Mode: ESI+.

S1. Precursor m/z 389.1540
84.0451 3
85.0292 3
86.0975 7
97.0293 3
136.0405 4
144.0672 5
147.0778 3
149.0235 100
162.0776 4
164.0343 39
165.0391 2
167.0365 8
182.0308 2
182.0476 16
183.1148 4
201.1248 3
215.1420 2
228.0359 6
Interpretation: By mass alone: 86.0975 C5H12N+. Formula candidates: C16H25N2O9+ (score 0.09, explains 90%). Elutes at 0.8 min.

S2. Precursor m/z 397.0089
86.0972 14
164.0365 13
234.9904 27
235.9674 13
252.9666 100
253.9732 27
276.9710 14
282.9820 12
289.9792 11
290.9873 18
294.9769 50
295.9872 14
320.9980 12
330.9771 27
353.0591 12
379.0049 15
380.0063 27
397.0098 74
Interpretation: By mass alone: 86.0972 C5H12N+. Elutes at 0.8 min.

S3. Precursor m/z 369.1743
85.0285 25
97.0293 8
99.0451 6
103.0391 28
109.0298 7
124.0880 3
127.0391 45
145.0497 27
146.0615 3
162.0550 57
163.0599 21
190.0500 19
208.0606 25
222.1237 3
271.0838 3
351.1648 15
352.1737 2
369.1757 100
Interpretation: Mass differences fit H2O to 351.1648. By mass alone: 103.0391 C4H7O3+, 99.0451 C5H7O2+, 97.0293 C5H5O2+, 85.0285 C4H5O2+. Formula candidates: C14H26N4NaO6+ (score 0.11, explains 85%). Elutes at 1.1 min.

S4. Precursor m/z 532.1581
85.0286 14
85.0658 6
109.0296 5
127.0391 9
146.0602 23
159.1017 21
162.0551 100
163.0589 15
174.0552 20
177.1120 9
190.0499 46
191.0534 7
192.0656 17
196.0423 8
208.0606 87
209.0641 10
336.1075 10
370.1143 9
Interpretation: By mass alone: 109.0296 C6H5O2+, 85.0658 C5H9O+, 85.0286 C4H5O2+. Formula candidates: C29H26NO9+ (score 0.10, explains 91%). Elutes at 1.5 min.

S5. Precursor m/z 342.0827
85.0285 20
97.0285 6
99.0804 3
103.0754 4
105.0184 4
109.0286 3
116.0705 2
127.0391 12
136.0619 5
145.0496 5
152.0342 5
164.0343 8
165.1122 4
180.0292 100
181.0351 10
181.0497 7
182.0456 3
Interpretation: C14H16NO9+; most likely C14H15NO9 as [M+H]+. No structure assigned. Elutes at 0.6 min.
Assigned peaks: 85.0285 = C4H5O2+; 97.0285 = C5H5O2+; 127.0391 = C6H7O3+; 145.0496 = C6H9O4+; 152.0342 = C7H6NO3+; 164.0343 = C8H6NO3+; 180.0292 = C8H6NO4+; 181.0497 = C9H9O4+

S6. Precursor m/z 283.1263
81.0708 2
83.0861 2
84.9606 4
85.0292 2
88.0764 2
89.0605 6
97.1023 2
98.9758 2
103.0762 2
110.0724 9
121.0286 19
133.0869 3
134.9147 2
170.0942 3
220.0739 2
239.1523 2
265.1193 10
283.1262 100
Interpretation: By mass alone: 103.0762 C5H11O2+, 97.1023 C7H13+, 89.0605 C4H9O2+, 88.0764 C4H10NO+, 85.0292 C4H5O2+, 83.0861 C6H11+, 81.0708 C6H9+. Possible markers: 89.0605 (polyethylene glycol unit). Elutes at 1.4 min.

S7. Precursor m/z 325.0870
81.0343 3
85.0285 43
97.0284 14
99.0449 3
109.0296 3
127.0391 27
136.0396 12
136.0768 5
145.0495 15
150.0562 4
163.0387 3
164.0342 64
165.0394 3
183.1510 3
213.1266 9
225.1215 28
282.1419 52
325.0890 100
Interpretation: By mass alone: 136.0768 C8H10NO+, 85.0285 C4H5O2+. Elutes at 0.8 min.

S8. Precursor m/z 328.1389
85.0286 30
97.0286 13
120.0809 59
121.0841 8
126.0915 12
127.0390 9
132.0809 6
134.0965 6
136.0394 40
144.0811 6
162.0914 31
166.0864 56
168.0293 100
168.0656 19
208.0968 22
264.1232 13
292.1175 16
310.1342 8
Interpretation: C15H22NO7+; most likely C15H21NO7 as [M+H]+. No structure assigned. Elutes at 0.8 min.
Assigned peaks: 85.0286 = C4H5O2+; 97.0286 = C5H5O2+; 120.0809 = C8H10N+; 126.0915 = C7H12NO+; 127.0390 = C6H7O3+; 132.0809 = C9H10N+; 134.0965 = C9H12N+; 136.0394 = C7H6NO2+; 144.0811 = C10H10N+; 162.0914 = C10H12NO+; 166.0864 = C9H12NO2+; 168.0293 = C7H6NO4+; 168.0656 = C8H10NO3+; 208.0968 = C11H14NO3+; 264.1232 = C14H18NO4+ (CH2O2 + H2O lost); 292.1175 = C15H18NO5+ (2 H2O lost)

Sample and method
Sample origin: Zea mays with Bacillus subtilis
Instrument: Q-Exactive
Preparation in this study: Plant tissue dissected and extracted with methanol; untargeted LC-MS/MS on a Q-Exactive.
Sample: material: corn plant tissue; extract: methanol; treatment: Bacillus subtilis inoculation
Data set: Corn-Bacillus Interaction V
